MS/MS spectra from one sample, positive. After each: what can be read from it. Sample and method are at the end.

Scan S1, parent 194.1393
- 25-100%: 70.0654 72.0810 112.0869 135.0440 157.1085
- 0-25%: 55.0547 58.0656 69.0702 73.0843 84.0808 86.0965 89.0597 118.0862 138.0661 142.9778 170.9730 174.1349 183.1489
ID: Low-mass fragments fit 174.1349 C6H16N5O+, 118.0862 C5H12NO2+, 112.0869 C5H10N3+, 89.0597 C4H9O2+, 86.0965 C5H12N+, 72.0810 C4H10N+, 58.0656 C3H8N+. Retention 0.8 min.

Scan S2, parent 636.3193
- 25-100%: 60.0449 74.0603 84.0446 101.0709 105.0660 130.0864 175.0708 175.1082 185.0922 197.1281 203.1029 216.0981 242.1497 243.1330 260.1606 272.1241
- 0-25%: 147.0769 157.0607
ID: Low-mass fragments fit 157.0607 C6H9N2O3+, 147.0769 C5H11N2O3+, 130.0864 C6H12NO2+, 105.0660 C3H9N2O2+, 101.0709 C4H9N2O+, 84.0446 C4H6NO+, 74.0603 C3H8NO+, 60.0449 C2H6NO+. Possible markers: 84.0446 (glutamate or glutamine fragment). Retention 1.0 min.

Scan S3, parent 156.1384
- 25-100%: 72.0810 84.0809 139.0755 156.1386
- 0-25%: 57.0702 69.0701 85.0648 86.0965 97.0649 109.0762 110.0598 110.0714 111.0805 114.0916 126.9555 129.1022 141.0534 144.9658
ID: Best ion formula, uncertain: C9H18NO+. Retention 0.7 min.

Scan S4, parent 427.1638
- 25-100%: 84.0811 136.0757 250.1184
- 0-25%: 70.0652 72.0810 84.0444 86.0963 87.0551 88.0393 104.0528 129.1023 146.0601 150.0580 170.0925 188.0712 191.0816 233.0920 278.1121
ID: C18H27N4O6S+; most likely C18H26N4O6S as [M+H]+. No structure assigned. Retention 1.4 min.
Annotated peaks: 70.0652: C4H8N+; 72.0810: C4H10N+; 84.0444: C4H6NO+; 84.0811: C5H10N+; 86.0963: C5H12N+; 87.0551: C3H7N2O+; 88.0393: C3H6NO2+; 104.0528: C4H10NS+; 129.1023: C6H13N2O+; 136.0757: C8H10NO+; 146.0601: C9H8NO+; 150.0580: C5H12NO2S+; 170.0925: C7H12N3O2+; 188.0712: C11H10NO2+; 191.0816: C10H11N2O2+; 233.0920: C12H13N2O3+ loss of C6H14N2O3S; 250.1184: C12H16N3O3+ loss of C6H11NO3S
Ranked candidates for C18H26N4O6S [M+H]+: Asn-Tyr-Met, CSCCC(NC(=O)C(Cc1ccc(O)cc1)NC(=O)C(N)CC(N)=O)C(=O)O 19%; Tyr-Asn-Met, CSCCC(NC(=O)C(CC(N)=O)NC(=O)C(N)Cc1ccc(O)cc1)C(=O)O 8%; none of these 73%

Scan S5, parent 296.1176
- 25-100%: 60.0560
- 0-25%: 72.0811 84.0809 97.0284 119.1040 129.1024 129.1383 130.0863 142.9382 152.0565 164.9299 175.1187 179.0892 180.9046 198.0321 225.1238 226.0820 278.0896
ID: Low-mass fragments fit 84.0809 C5H10N+. Retention 0.3 min.

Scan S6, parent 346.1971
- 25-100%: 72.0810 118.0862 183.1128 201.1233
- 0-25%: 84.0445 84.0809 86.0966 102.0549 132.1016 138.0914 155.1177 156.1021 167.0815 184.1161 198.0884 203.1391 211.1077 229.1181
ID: [M+H]+ of C15H27N3O6; a weak lead is Glu-Val-Val, CC(C)C(NC(=O)C(NC(=O)C(N)CCC(=O)O)C(C)C)C(=O)O or something close to it. Class: Polypeptides. Retention 0.8 min.
Annotated peaks: 72.0810: C4H10N+; 84.0445: C4H6NO+; 84.0809: C5H10N+; 86.0966: C5H12N+; 102.0549: C4H8NO2+; 118.0862: C5H12NO2+; 132.1016: C6H14NO2+; 138.0914: C8H12NO+; 155.1177: C8H15N2O+ loss of C7H13NO5; 156.1021: C8H14NO2+ loss of C7H14N2O4; 167.0815: C8H11N2O2+ loss of C7H17NO4; 183.1128: C9H15N2O2+ loss of C6H13NO4; 201.1233: C9H17N2O3+ loss of C6H11NO3; 211.1077: C10H15N2O3+ loss of C5H13NO3; 229.1181: C10H17N2O4+ loss of C5H11NO2
Ranked candidates for C15H27N3O6 [M+H]+: Glu-Val-Val, CC(C)C(NC(=O)C(NC(=O)C(N)CCC(=O)O)C(C)C)C(=O)O 60%; none of these 40%

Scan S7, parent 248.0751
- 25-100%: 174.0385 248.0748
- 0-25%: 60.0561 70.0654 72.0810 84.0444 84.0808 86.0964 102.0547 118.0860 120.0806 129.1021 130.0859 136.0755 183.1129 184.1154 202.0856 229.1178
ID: Low-mass fragments fit 136.0755 C8H10NO+, 120.0806 C8H10N+, 118.0860 C5H12NO2+, 102.0547 C4H8NO2+, 86.0964 C5H12N+, 84.0808 C5H10N+, 84.0444 C4H6NO+, 72.0810 C4H10N+, 70.0654 C4H8N+. Possible markers: 136.0755 (tyrosine immonium), 120.0806 (phenylalanine immonium), 86.0964 (leucine or isoleucine immonium). Retention 0.4 min.

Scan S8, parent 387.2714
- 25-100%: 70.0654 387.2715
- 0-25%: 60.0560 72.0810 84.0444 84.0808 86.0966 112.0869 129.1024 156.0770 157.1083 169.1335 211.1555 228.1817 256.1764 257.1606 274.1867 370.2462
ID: C17H35N6O4+; most likely C17H34N6O4 as [M+H]+. No structure assigned. Class: Polypeptides. Retention 0.8 min.
Annotated peaks: 70.0654: C4H8N+; 72.0810: C4H10N+; 84.0444: C4H6NO+; 84.0808: C5H10N+; 86.0966: C5H12N+; 112.0869: C5H10N3+; 129.1024: C6H13N2O+; 156.0770: C6H10N3O2+; 157.1083: C6H13N4O+; 169.1335: C9H17N2O+; 211.1555: C10H19N4O+ loss of C7H16N2O3; 228.1817: C10H22N5O+ loss of C7H13NO3; 256.1764: C11H22N5O2+ loss of C6H13NO2; 257.1606: C11H21N4O3+ loss of C6H14N2O; 274.1867: C11H24N5O3+ loss of C6H11NO; 370.2462: C17H32N5O4+ loss of NH3; 387.2715: C17H35N6O4+ precursor
Ranked candidates for C17H34N6O4 [M+H]+: Arg-Val-Ile, CCC(C)C(NC(=O)C(NC(=O)C(N)CCCN=C(N)N)C(C)C)C(=O)O 17%; Arg-Val-Leu, CC(C)CC(NC(=O)C(NC(=O)C(N)CCCN=C(N)N)C(C)C)C(=O)O 9%; none of these 74%

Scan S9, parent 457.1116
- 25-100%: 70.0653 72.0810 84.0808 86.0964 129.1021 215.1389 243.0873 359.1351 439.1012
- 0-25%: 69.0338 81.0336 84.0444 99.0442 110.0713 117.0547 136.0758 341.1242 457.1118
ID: [M+H]+ of C17H21N4O9P; best candidate, uncertain: flavin mononucleotide, Cc1cc2nc3c(O)nc(=O)nc-3n(CC(O)C(O)C(O)COP(=O)(O)O)c2cc1C. Class: Pteridines and derivatives. Retention 2.2 min.
Annotated peaks: 69.0338: C4H5O+; 70.0653: C4H8N+; 72.0810: C4H10N+; 81.0336: C5H5O+; 84.0444: C4H6NO+; 84.0808: C5H10N+; 86.0964: C5H12N+; 99.0442: C5H7O2+; 110.0713: C5H8N3+; 117.0547: C5H9O3+; 129.1021: C6H13N2O+; 136.0758: C8H10NO+; 359.1351: C17H19N4O5+ loss of H3PO4; 439.1012: C17H20N4O8P+ loss of H2O; 457.1118: C17H22N4O9P+ precursor
Ranked candidates for C17H21N4O9P [M+H]+: flavin mononucleotide, Cc1cc2nc3c(O)nc(=O)nc-3n(CC(O)C(O)C(O)COP(=O)(O)O)c2cc1C 61%; Cc1cc2nc3c(=O)[nH]c(=O)nc-3n(CC(O)C(OP(=O)(O)O)C(O)CO)c2cc1C 14%; Cc1cc2nc3c(=O)[nH]c(=O)nc-3n(CC(O)C(O)C(CO)OP(=O)(O)O)c2cc1C 9%; Cc1ccc2c(nc3c(=O)[nH]c(=O)nc-3n2CC(O)C(O)C(O)COP(=O)(O)O)c1C 6%; Cc1cc2nc3c(=O)n(P(=O)(O)O)c(=O)nc-3n(CC(O)C(O)C(O)CO)c2cc1C 5%; none of these 5%

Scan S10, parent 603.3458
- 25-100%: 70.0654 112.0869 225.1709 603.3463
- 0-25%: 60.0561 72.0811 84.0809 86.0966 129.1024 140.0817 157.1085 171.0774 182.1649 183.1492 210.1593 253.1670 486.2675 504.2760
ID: Low-mass fragments fit 157.1085 C6H13N4O+, 140.0817 C6H10N3O+, 129.1024 C6H13N2O+, 112.0869 C5H10N3+, 86.0966 C5H12N+, 84.0809 C5H10N+, 72.0811 C4H10N+, 70.0654 C4H8N+. Possible markers: 86.0966 (leucine or isoleucine immonium), 70.0654 (proline immonium). Retention 1.4 min.

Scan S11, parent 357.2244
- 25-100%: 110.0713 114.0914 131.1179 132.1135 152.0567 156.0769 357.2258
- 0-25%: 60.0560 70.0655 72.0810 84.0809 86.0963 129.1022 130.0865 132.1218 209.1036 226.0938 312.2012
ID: Low-mass fragments fit 156.0769 C6H10N3O2+, 132.1135 C5H14N3O+, 131.1179 C6H15N2O+, 130.0865 C6H12NO2+, 129.1022 C6H13N2O+, 114.0914 C6H12NO+, 110.0713 C5H8N3+, 86.0963 C5H12N+, 84.0809 C5H10N+, 72.0810 C4H10N+, 70.0655 C4H8N+. Possible markers: 110.0713 (histidine immonium), 84.0809 (lysine or pipecolate immonium), 70.0655 (proline immonium). Retention 0.4 min.

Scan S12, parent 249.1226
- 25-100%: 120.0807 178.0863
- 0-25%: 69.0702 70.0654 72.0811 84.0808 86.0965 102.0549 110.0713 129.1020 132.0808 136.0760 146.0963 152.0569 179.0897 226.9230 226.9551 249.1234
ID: C13H17N2O3+; most likely C13H16N2O3 as [M+H]+. No structure assigned. Class: Carboxylic acids and derivatives. Retention 1.0 min.
Annotated peaks: 70.0654: C4H8N+ loss of C9H9NO3; 72.0811: C4H10N+ loss of C9H7NO3; 84.0808: C5H10N+ loss of C8H7NO3; 86.0965: C5H12N+ loss of C8H5NO3; 102.0549: C4H8NO2+ loss of C9H9NO; 120.0807: C8H10N+ loss of C5H7NO3; 129.1020: C6H13N2O+ loss of C7H4O2; 132.0808: C9H10N+ loss of C4H7NO3; 146.0963: C10H12N+ loss of C3H5NO3; 178.0863: C10H12NO2+ loss of C3H5NO; 249.1234: C13H17N2O3+ precursor

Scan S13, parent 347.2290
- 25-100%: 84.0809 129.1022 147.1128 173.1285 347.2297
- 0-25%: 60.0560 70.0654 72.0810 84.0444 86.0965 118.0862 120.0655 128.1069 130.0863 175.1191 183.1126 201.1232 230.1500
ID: [M+H]+ of C15H30N4O5; a weak lead is serylisoleucyllysine, CCC(C)C(NC(=O)C(N)CO)C(=O)NC(CCCCN)C(=O)O or something close to it. Class: Polypeptides. Retention 0.4 min.
Annotated peaks: 70.0654: C4H8N+; 72.0810: C4H10N+; 84.0444: C4H6NO+; 84.0809: C5H10N+; 86.0965: C5H12N+; 118.0862: C5H12NO2+; 120.0655: C4H10NO3+; 128.1069: C7H14NO+; 129.1022: C6H13N2O+; 130.0863: C6H12NO2+; 147.1128: C6H15N2O2+; 173.1285: C8H17N2O2+ loss of C7H14N2O3; 175.1191: C6H15N4O2+ loss of C9H16O3; 183.1126: C9H15N2O2+ loss of C6H16N2O3; 201.1232: C9H17N2O3+ loss of C6H14N2O2; 230.1500: C10H20N3O3+ loss of C5H11NO2; 347.2297: C15H31N4O5+ precursor
Ranked candidates for C15H30N4O5 [M+H]+: isoleucylseryllysine, CCC(C)C(N)C(=O)NC(CO)C(=O)NC(CCCCN)C(=O)O 13%; Leu-Ser-Lys, CC(C)CC(N)C(=O)NC(CO)C(=O)NC(CCCCN)C(=O)O 9%; serylisoleucyllysine, CCC(C)C(NC(=O)C(N)CO)C(=O)NC(CCCCN)C(=O)O 6%; serylleucyllysine, CC(C)CC(NC(=O)C(N)CO)C(=O)NC(CCCCN)C(=O)O 5%; none of these 67%

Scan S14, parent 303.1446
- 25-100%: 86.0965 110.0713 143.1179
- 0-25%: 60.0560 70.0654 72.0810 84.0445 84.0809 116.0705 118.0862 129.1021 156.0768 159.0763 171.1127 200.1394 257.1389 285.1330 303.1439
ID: [M+H]+ of C15H18N4O3; a weak lead is Histidinyl-Phenylalanine, NC(Cc1cnc[nH]1)C(=O)NC(Cc1ccccc1)C(=O)O or something close to it. Class: Carboxylic acids and derivatives. Retention 0.5 min.
Annotated peaks: 70.0654: C4H8N+; 72.0810: C4H10N+; 84.0445: C4H6NO+; 84.0809: C5H10N+; 86.0965: C5H12N+; 110.0713: C5H8N3+ loss of C10H11NO3; 116.0705: C5H10NO2+ loss of C10H9N3O; 118.0862: C5H12NO2+ loss of C10H7N3O; 129.1021: C6H13N2O+ loss of C9H6N2O2; 143.1179: C7H15N2O+ loss of C8H4N2O2; 156.0768: C6H10N3O2+ loss of C9H9NO; 159.0763: C6H11N2O3+ loss of C9H8N2; 171.1127: C8H15N2O2+ loss of C7H4N2O; 257.1389: C14H17N4O+ loss of CH2O2; 303.1439: C15H19N4O3+ precursor
Ranked candidates for C15H18N4O3 [M+H]+: Histidinyl-Phenylalanine, NC(Cc1cnc[nH]1)C(=O)NC(Cc1ccccc1)C(=O)O 14%; Phe-his, NC(Cc1ccccc1)C(=O)NC(Cc1cnc[nH]1)C(=O)O 6%; none of these 80%

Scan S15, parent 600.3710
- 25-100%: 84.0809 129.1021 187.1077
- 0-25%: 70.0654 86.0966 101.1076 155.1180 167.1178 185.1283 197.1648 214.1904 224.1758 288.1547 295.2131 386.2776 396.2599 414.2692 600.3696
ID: C27H50N7O8+; most likely C27H49N7O8 as [M+H]+. No structure assigned. Class: Carboxylic acids and derivatives. Retention 0.9 min.
Annotated peaks: 70.0654: C4H8N+; 84.0809: C5H10N+; 86.0966: C5H12N+; 129.1021: C6H13N2O+; 155.1180: C8H15N2O+; 167.1178: C9H15N2O+; 185.1283: C9H17N2O2+; 187.1077: C8H15N2O3+; 197.1648: C11H21N2O+; 224.1758: C12H22N3O+; 600.3696: C27H50N7O8+ precursor

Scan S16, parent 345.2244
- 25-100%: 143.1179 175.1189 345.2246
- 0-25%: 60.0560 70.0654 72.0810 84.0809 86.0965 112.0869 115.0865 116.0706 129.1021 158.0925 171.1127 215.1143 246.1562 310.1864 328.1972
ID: [M+H]+ of C14H28N6O4; a weak lead is Gly-Ile-Arg, CCC(C)C(NC(=O)CN)C(=O)NC(CCCN=C(N)N)C(=O)O or something close to it. Class: Polypeptides. Retention 0.4 min.
Annotated peaks: 70.0654: C4H8N+; 72.0810: C4H10N+; 84.0809: C5H10N+; 86.0965: C5H12N+; 112.0869: C5H10N3+; 115.0865: C5H11N2O+; 116.0706: C5H10NO2+; 129.1021: C6H13N2O+; 143.1179: C7H15N2O+; 158.0925: C6H12N3O2+ loss of C8H17N3O2; 171.1127: C8H15N2O2+ loss of C6H14N4O2; 175.1189: C6H15N4O2+ loss of C8H14N2O2; 215.1143: C8H15N4O3+ loss of C6H14N2O; 246.1562: C9H20N5O3+ loss of C5H9NO; 310.1864: C14H24N5O3+ loss of H2O + NH3; 328.1972: C14H26N5O4+ loss of NH3; 345.2246: C14H29N6O4+ precursor

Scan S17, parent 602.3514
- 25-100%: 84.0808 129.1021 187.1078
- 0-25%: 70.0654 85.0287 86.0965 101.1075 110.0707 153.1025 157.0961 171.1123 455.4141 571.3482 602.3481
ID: Tentative formulas, best first: C29H49N5NaO7+ (96% of fragment height). Low-mass fragments fit 129.1021 C6H13N2O+, 86.0965 C5H12N+, 84.0808 C5H10N+, 70.0654 C4H8N+. Possible markers: 86.0965 (leucine or isoleucine immonium), 84.0808 (lysine or pipecolate immonium), 70.0654 (proline immonium). Retention 0.6 min.

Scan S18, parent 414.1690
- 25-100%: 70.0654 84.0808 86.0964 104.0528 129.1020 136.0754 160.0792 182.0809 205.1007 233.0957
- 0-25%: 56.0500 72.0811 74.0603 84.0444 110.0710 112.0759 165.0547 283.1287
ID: Best ion formula, uncertain: C18H28N3O6S+. Retention 1.9 min.
Annotated peaks: 56.0500: C3H6N+; 70.0654: C4H8N+; 72.0811: C4H10N+; 74.0603: C3H8NO+; 84.0444: C4H6NO+; 84.0808: C5H10N+; 86.0964: C5H12N+; 104.0528: C4H10NS+; 110.0710: C5H8N3+; 112.0759: C6H10NO+; 129.1020: C6H13N2O+; 136.0754: C8H10NO+; 160.0792: C7H14NOS+; 165.0547: C9H9O3+; 182.0809: C9H12NO3+; 283.1287: C13H19N2O5+ loss of C5H9NOS
Ranked candidates for C18H27N3O6S [M+H]+: Thr-Met-Tyr, CSCCC(NC(=O)C(N)C(C)O)C(=O)NC(Cc1ccc(O)cc1)C(=O)O 14%; Met-Thr-Tyr, CSCCC(N)C(=O)NC(C(=O)NC(Cc1ccc(O)cc1)C(=O)O)C(C)O 11%; none of these 75%

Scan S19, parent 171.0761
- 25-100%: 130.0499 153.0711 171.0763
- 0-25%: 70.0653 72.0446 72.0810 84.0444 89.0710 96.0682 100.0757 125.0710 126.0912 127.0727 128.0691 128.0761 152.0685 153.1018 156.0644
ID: C7H11N2O3+; most likely C7H10N2O3 as [M+H]+. No structure assigned. Retention 0.3 min.

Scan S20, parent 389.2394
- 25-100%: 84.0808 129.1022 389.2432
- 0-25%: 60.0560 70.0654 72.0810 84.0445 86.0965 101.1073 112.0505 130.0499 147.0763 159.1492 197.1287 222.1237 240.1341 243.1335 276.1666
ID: [M+H]+ of C17H32N4O6; a weak lead is glutamylleucyllysine, CC(C)CC(NC(=O)C(N)CCC(=O)O)C(=O)NC(CCCCN)C(=O)O or something close to it. Class: Polypeptides. Retention 0.5 min.
Annotated peaks: 70.0654: C4H8N+; 72.0810: C4H10N+; 84.0445: C4H6NO+; 84.0808: C5H10N+; 86.0965: C5H12N+; 101.1073: C5H13N2+; 112.0505: C4H6N3O+; 129.1022: C6H13N2O+; 130.0499: C5H8NO3+; 147.0763: C5H11N2O3+; 159.1492: C8H19N2O+; 197.1287: C10H17N2O2+ loss of C7H16N2O4; 240.1341: C11H18N3O3+ loss of C6H15NO3; 243.1335: C11H19N2O4+ loss of C6H14N2O2; 389.2432: C17H33N4O6+ precursor
Ranked candidates for C17H32N4O6 [M+H]+: glutamylleucyllysine, CC(C)CC(NC(=O)C(N)CCC(=O)O)C(=O)NC(CCCCN)C(=O)O 20%; leucylglutamyllysine, CC(C)CC(N)C(=O)NC(CCC(=O)O)C(=O)NC(CCCCN)C(=O)O 9%; glutamylisoleucyllysine, CCC(C)C(NC(=O)C(N)CCC(=O)O)C(=O)NC(CCCCN)C(=O)O 6%; IEK, CCC(C)C(N)C(=O)NC(CCC(=O)O)C(=O)NC(CCCCN)C(=O)O 4%; none of these 61%

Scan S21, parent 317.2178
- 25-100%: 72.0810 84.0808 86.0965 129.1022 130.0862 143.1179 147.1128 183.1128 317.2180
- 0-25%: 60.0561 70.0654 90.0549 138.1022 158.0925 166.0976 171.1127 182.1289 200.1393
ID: [M+H]+ of C14H28N4O4; a weak lead is isoleucylglycyllysine, CCC(C)C(N)C(=O)NCC(=O)NC(CCCCN)C(=O)O or something close to it. Class: Polypeptides. Retention 0.4 min.
Annotated peaks: 70.0654: C4H8N+; 72.0810: C4H10N+; 84.0808: C5H10N+; 86.0965: C5H12N+; 90.0549: C3H8NO2+; 129.1022: C6H13N2O+ loss of C8H16N2O3; 130.0862: C6H12NO2+ loss of C8H17N3O2; 138.1022: C7H12N3+ loss of C7H17NO4; 143.1179: C7H15N2O+ loss of C7H14N2O3; 147.1128: C6H15N2O2+ loss of C8H14N2O2; 158.0925: C6H12N3O2+ loss of C8H17NO2; 166.0976: C8H12N3O+ loss of C6H17NO3; 171.1127: C8H15N2O2+ loss of C6H14N2O2; 182.1289: C9H16N3O+ loss of C5H13NO3; 183.1128: C9H15N2O2+ loss of C5H14N2O2; 200.1393: C9H18N3O2+ loss of C5H11NO2; 317.2180: C14H29N4O4+ precursor
Ranked candidates for C14H28N4O4 [M+H]+: leucylglycyllysine, CC(C)CC(N)C(=O)NCC(=O)NC(CCCCN)C(=O)O 9%; isoleucylglycyllysine, CCC(C)C(N)C(=O)NCC(=O)NC(CCCCN)C(=O)O 7%; glycylisoleucyllysine, CCC(C)C(NC(=O)CN)C(=O)NC(CCCCN)C(=O)O 4%; none of these 80%

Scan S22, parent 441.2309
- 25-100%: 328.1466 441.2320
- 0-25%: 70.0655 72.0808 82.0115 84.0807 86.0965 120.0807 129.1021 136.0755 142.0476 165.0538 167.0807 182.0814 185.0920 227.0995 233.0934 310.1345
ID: C18H34N4NaO7+; most likely C18H34N4O7 as [M+Na]+. No structure assigned. Another ion of the same compound would help confirm this. Retention 1.6 min.
Annotated peaks: 70.0655: C4H8N+; 72.0808: C4H10N+; 84.0807: C5H10N+; 86.0965: C5H12N+; 120.0807: C8H10N+; 129.1021: C6H13N2O+; 136.0755: C8H10NO+; 142.0476: C4H9NNaO3+; 165.0538: C9H9O3+; 167.0807: C8H11N2O2+; 182.0814: C9H12NO3+; 185.0920: C8H13N2O3+; 328.1466: C12H23N3NaO6+ loss of C6H11NO; 441.2320: C18H34N4NaO7+ precursor

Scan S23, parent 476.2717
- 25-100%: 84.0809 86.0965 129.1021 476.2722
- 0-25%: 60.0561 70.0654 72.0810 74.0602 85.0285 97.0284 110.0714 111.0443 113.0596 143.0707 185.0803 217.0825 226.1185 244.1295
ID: Tentative formulas, best first: C20H38N5O8+ (100% of fragment height). Low-mass fragments fit 143.0707 C7H11O3+, 129.1021 C6H13N2O+, 113.0596 C6H9O2+, 111.0443 C6H7O2+, 110.0714 C5H8N3+, 97.0284 C5H5O2+, 86.0965 C5H12N+, 85.0285 C4H5O2+, 84.0809 C5H10N+, 74.0602 C3H8NO+, 72.0810 C4H10N+, 70.0654 C4H8N+. Possible markers: 86.0965 (leucine or isoleucine immonium), 84.0809 (lysine or pipecolate immonium). Retention 0.5 min.

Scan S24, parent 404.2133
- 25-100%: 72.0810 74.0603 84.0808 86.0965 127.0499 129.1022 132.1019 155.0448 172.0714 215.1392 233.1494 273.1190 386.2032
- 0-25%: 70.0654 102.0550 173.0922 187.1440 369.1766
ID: Best ion formula, uncertain: C16H30N5O7+. Another ion of the same compound would help confirm this. Retention 0.8 min.
Annotated peaks: 70.0654: C4H8N+; 72.0810: C4H10N+; 74.0603: C3H8NO+; 84.0808: C5H10N+; 86.0965: C5H12N+; 102.0550: C4H8NO2+; 127.0499: C5H7N2O2+; 129.1022: C6H13N2O+; 132.1019: C6H14NO2+; 155.0448: C6H7N2O3+; 172.0714: C6H10N3O3+; 173.0922: C7H13N2O3+; 187.1440: C9H19N2O2+; 215.1392: C10H19N2O3+ loss of C6H11N3O4; 233.1494: C10H21N2O4+ loss of C6H9N3O3; 273.1190: C10H17N4O5+ loss of C6H13NO2; 369.1766: C16H25N4O6+ loss of H2O + NH3; 386.2032: C16H28N5O6+ loss of H2O

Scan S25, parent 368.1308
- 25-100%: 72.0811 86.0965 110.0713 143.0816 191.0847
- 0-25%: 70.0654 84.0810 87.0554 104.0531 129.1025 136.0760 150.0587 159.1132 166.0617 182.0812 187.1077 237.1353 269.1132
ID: Best ion formula, uncertain: C13H26N3O5S2+. Retention 1.2 min.
Annotated peaks: 70.0654: C4H8N+; 72.0811: C4H10N+; 84.0810: C5H10N+; 86.0965: C5H12N+; 87.0554: C3H7N2O+; 104.0531: C4H10NS+; 110.0713: C5H8N3+; 129.1025: C6H13N2O+; 136.0760: C8H10NO+; 143.0816: C6H11N2O2+; 150.0587: C5H12NO2S+; 159.1132: C7H15N2O2+; 166.0617: C7H8N3O2+; 182.0812: C9H12NO3+ loss of C4H14N2O2S2; 187.1077: C8H15N2O3+ loss of C5H11NO2S2; 191.0847: C7H15N2O2S+ loss of C6H11NO3S
Ranked candidates for C13H25N3O5S2 [M+H]+: Ser-Met-Met, CSCCC(NC(=O)C(CCSC)NC(=O)C(N)CO)C(=O)O 21%; Met-Ser-Met, CSCCC(N)C(=O)NC(CO)C(=O)NC(CCSC)C(=O)O 13%; CSCCC(NC(=O)C(CSC)NC(=O)C(N)C(C)O)C(=O)O (in silico) 3%; none of these 63%

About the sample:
Source: Homo sapiens
Mass spectrometer: Q Exactive
Study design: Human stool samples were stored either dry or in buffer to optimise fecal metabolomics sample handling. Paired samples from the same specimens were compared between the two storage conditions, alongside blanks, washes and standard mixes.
Material: stool
Treatment: stored dry (no buffer)
Method: C18 RP UHPLC positive, Q Exactive
Study: Neurogerm Core buffer-stored samples.
Repository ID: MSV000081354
